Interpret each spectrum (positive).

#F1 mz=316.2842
280.2631:100[C18H34NO+ loss of 2 H2O] 298.2728:23[C18H36NO2+ loss of H2O] 260.2336:14 281.2616:11 250.2522:9[C17H32N+ loss of CH6O3] 271.0660:9 240.1135:8 249.2455:8 248.2388:7[C17H30N+ loss of CH8O3] 150.0628:7 107.0845:7[C8H11+] 232.1342:6 247.8727:6 222.2149:5 296.9361:5 91.0514:5 151.0618:5 203.0021:4
Assignment: Best ion formula, uncertain: C18H38NO3+. tR 4.8 min.
Candidates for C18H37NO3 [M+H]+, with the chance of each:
- Prosopine, CC(O)CCCCCCCCCCC1CCC(O)C(CO)N1: 0.15
- 2-(hydroxymethyl)-5-tridecylpyrrolidine-3,4-diol, CCCCCCCCCCCCCC1NC(CO)C(O)C1O: 0.04
- not listed: 0.81

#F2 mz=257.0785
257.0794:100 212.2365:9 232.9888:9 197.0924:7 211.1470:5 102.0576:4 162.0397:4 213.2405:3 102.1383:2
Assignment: Best ion formula, uncertain: C13H14NaO4+. Another ion of the same compound would help confirm this. tR 4.8 min.

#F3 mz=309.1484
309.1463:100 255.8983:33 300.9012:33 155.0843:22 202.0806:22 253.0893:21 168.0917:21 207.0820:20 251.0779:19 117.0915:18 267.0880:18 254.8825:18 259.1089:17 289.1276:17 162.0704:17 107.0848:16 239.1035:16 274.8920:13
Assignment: Best ion formula, uncertain: C20H21O3+. A better scan would help confirm this. tR 4.8 min.

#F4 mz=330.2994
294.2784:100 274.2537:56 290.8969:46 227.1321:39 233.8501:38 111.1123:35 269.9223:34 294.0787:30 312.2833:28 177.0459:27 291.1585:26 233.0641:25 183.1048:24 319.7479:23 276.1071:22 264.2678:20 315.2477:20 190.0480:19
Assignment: Best ion formula, uncertain: C19H40NO3+. Some main peaks are unassigned, so the spectrum may be mixed. tR 5.0 min.

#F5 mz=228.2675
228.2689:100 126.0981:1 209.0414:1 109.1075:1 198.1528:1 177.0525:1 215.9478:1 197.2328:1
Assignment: Best ion formula, uncertain: C15H34N+. A better scan would help confirm this. tR 5.0 min.

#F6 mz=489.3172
117.0900:100[C6H13O2+] 147.1013:93[C7H15O3+] 103.0767:74[C5H11O2+] 161.1174:43[C8H17O3+] 177.1137:42 133.0864:41 131.1057:25[C7H15O2+] 191.1287:22[C9H19O4+] 260.1591:21 249.1746:17 175.1360:16 223.1460:15[C17H19+] 315.1730:13 435.2585:13 487.3054:12 180.1059:12 253.1577:12[C18H21O+] 89.0575:12
Assignment: Best ion formula, uncertain: C29H45O6+. This spectrum alone may not be enough to confirm it. tR 5.1 min.
Candidates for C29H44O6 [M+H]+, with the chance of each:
- CC1(C)CCC2(C(=O)O)CCC3=C(CCC4C3(C)CCC3C4(C)CC(O)C(O)C3(C)C(=O)O)C2C1: 0.16
- not listed: 0.84

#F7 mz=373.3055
254.2468:100[C16H32NO+] 373.3058:89[precursor] 313.2142:20 255.2505:14 314.2184:7
Assignment: [M+H]+ of C20H40N2O4; a weak lead is CCCCCCCCCCCCCC(=O)NCCN(CCO)CC(=O)O or something close to it. A better scan would help confirm this. tR 5.2 min.
Candidates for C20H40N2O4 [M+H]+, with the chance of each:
- CCCCCCCCCCCCCC(=O)NCCN(CCO)CC(=O)O: 0.60
- not listed: 0.40

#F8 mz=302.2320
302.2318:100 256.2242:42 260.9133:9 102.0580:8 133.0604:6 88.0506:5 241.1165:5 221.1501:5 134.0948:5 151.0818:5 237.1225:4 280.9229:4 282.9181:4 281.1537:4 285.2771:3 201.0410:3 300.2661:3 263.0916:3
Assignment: Composition C16H32NO4+; not identified further. A better scan would help confirm this. tR 5.2 min.

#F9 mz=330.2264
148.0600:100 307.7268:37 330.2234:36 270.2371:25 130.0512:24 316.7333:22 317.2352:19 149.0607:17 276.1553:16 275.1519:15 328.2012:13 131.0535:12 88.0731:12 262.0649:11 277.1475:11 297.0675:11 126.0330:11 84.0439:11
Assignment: Best ion formula, uncertain: C17H32NO5+. tR 5.2 min.

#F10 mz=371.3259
268.2636:100[C17H34NO+] 371.3271:27[precursor] 269.2672:22
Assignment: Best ion formula, uncertain: C21H43N2O3+. tR 5.3 min.

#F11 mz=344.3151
308.2943:100[C20H38NO+ loss of 2 H2O] 344.3161:24[precursor] 327.3119:15 309.2943:14 278.2876:13[C19H36N+ loss of CH6O3] 95.0841:10[C7H11+] 326.3072:10[C20H40NO2+ loss of H2O] 97.1002:8[C7H13+] 216.1298:7 308.2591:7 121.1024:6[C9H13+] 265.1688:6 88.0370:6 333.1215:6 209.1103:5 225.2218:5[C15H29O+] 281.3024:5 243.2497:5
Assignment: Best ion formula, uncertain: C20H42NO3+. tR 5.4 min.

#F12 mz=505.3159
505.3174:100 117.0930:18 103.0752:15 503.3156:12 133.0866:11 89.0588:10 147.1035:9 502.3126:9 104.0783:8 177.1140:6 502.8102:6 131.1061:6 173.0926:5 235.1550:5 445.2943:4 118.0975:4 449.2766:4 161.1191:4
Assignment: Losses from the precursor: C2H4O2 to 445.2943. Small ions: 117.0930 C6H13O2+, 89.0588 C4H9O2+. Commonly read as 89.0588 (polyethylene glycol unit), though other structures fit. tR 5.6 min.

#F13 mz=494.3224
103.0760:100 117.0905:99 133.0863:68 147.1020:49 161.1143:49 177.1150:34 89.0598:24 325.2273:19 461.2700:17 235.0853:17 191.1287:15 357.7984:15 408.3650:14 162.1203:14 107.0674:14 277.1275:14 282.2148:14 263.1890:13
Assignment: Candidate ion formulas, none certain: C26H44N3O6+ (score 0.15, explains 81%). Small ions: 89.0598 C4H9O2+. Commonly read as 89.0598 (polyethylene glycol unit), though other structures fit. tR 5.6 min.

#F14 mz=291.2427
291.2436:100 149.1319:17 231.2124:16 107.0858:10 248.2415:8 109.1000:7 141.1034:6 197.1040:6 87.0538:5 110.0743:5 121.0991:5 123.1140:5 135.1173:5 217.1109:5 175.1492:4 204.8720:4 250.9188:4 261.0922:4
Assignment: Candidate ion formulas, none certain: C18H31N2O+ (score 0.81, explains 59%). The first would be C18H30N2O as [M+H]+. Under C18H31N2O+: main product ions: 231.2124 C17H27+, 175.1492 C13H19+, 149.1319 C11H17+, 141.1034 C7H13N2O+, 135.1173 C10H15+, 109.1000 C8H13+, 107.0858 C8H11+, 87.0538 C3H7N2O+. tR 5.7 min.

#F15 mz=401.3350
282.2803:100[C18H36NO+] 401.3364:71[precursor] 283.2841:29 379.2031:5 284.2083:5 245.0732:5 265.9155:5 316.0618:4
Assignment: Best ion formula, uncertain: C22H45N2O4+. A better scan would help confirm this. tR 5.7 min.
Candidates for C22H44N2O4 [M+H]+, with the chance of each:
- CCCCCCCCCCCCCCCC(=O)NCCN(CCO)CC(=O)O: 0.24
- not listed: 0.76

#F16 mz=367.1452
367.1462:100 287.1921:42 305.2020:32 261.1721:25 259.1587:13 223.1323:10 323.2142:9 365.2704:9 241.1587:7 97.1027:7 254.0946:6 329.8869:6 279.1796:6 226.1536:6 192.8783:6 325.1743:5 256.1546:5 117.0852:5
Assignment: Small ions: 97.1027 C7H13+. tR 5.8 min.

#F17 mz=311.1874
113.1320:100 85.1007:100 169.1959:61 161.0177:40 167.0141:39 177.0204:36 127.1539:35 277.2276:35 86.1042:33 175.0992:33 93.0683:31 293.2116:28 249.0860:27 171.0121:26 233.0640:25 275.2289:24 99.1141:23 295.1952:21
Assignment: Best ion formula, uncertain: C14H31O5S+. Another ion of the same compound would help confirm this. tR 5.8 min.

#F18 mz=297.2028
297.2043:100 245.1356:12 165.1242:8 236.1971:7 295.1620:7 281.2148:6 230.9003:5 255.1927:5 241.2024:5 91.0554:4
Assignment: Composition C15H30NaO4+; not identified further. Another ion of the same compound would help confirm this. tR 5.8 min.

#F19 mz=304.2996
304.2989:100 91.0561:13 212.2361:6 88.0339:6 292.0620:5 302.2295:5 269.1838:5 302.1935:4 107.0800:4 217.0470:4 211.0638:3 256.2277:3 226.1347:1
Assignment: Best ion formula, uncertain: C21H38N+. tR 5.8 min.

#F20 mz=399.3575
296.2947:100[C19H38NO+] 399.3569:27[precursor] 297.2999:26
Assignment: Likely pendecamaine, CCCCCCCCCCCCCCCC(=O)NCCC[N+](C)(C)CC(=O)[O-] or a close isomer (C23H46N2O3, [M+H]+). tR 5.9 min.
Candidates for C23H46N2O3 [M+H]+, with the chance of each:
- pendecamaine, CCCCCCCCCCCCCCCC(=O)NCCC[N+](C)(C)CC(=O)[O-]: 0.80
- not listed: 0.20

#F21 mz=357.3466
296.2942:100[C19H38NO+ loss of C2H7NO] 357.3494:77[precursor] 297.2984:23 348.8592:7 297.8750:7 338.3746:7 130.0808:6 228.1066:6 336.2038:6 337.6943:6 183.0749:6 245.2333:6 321.0862:6 339.3882:5 348.1715:5 211.0567:5 324.6525:5 349.2020:5
Assignment: Likely formula C21H44N2O2 ([M+H]+, ion C21H45N2O2+). A better scan would help confirm this. tR 5.9 min.
Candidates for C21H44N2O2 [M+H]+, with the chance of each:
- 3-(hexadecanoylamino)-N,N-dimethylpropan-1-amine oxide, CCCCCCCCCCCCCCCC(=O)NCCC[N+](C)(C)[O-]: 0.09
- N-[3-(2-hydroxyethylamino)propyl]hexadecanamide, CCCCCCCCCCCCCCCC(=O)NCCCNCCO: 0.06
- N-[2-(2-hydroxyethylamino)ethyl]heptadecanamide, CCCCCCCCCCCCCCCCC(=O)NCCNCCO: 0.04
- not listed: 0.81

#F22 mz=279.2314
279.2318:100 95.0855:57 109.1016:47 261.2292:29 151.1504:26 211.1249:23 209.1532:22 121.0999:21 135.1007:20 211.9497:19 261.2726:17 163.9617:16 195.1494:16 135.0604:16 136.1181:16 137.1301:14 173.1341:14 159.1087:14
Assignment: Best ion formula, uncertain: C18H31O2+. Some main peaks are unassigned, so the spectrum may be mixed. tR 5.9 min.

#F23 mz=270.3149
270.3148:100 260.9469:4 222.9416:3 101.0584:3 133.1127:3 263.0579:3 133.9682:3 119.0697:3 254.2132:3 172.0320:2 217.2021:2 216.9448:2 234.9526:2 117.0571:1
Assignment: Best ion formula, uncertain: C18H40N+. A better scan would help confirm this. tR 5.9 min.

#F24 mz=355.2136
107.0707:100[C4H11O3+] 187.0272:13[C4H11O6S+] 275.2578:13[C16H35O3+ loss of SO3] 108.0741:6 276.2596:5 205.0399:5 355.2176:4[precursor] 125.0817:4
Assignment: Likely 2-(2-dodecoxyethoxy)ethyl hydrogen sulfate, CCCCCCCCCCCCOCCOCCOS(=O)(=O)O or a close isomer (C16H34O6S, [M+H]+). Likely class: Organic sulfuric acids and derivatives. tR 6.0 min.
Candidates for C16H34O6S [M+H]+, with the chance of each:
- 2-(2-dodecoxyethoxy)ethyl hydrogen sulfate, CCCCCCCCCCCCOCCOCCOS(=O)(=O)O: 0.74
- not listed: 0.26

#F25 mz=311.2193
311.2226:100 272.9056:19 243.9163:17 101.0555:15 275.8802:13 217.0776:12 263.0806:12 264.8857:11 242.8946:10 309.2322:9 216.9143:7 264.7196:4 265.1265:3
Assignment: Best ion formula, uncertain: C16H32NaO4+. Another ion of the same compound would help confirm this. tR 6.0 min.

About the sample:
Source: Homo sapiens
MS platform: maXis
Study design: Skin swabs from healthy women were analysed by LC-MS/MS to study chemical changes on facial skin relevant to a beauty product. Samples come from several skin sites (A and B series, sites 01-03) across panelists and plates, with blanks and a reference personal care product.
Clinical group: healthy
Material: facial skin swab
Extract: ethanol-water 1:1
Method: C18 reverse phase, ESI positive, maXis
Data set: Shiseido skin samples
Tags: skin, beauty products
MassIVE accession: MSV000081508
